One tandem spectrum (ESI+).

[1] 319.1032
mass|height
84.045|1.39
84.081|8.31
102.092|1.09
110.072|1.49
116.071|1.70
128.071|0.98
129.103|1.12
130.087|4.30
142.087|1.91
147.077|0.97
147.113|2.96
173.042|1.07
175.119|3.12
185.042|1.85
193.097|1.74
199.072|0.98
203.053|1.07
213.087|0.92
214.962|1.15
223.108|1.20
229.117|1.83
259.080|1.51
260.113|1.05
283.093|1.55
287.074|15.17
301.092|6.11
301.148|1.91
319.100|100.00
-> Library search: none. No formula scored well. Losses from the precursor: H2O to 301.092. Fragments with one fitting formula: 147.077 C5H11N2O3+, 142.087 C7H12NO2+, 130.087 C6H12NO2+, 129.103 C6H13N2O+, 128.071 C6H10NO2+, 116.071 C5H10NO2+, 102.092 C5H12NO+, 84.081 C5H10N+, 84.045 C4H6NO+. Retention 24 s.

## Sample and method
Organism: Mus musculus
MS platform: Q Exactive
Sample metadata: material: feces; health: healthy; extract: methanol-water (4:1); method: C18 reverse phase, positive ESI, Q Exactive
Study: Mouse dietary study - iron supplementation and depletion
Keywords: Dietary study, iron, metals
MassIVE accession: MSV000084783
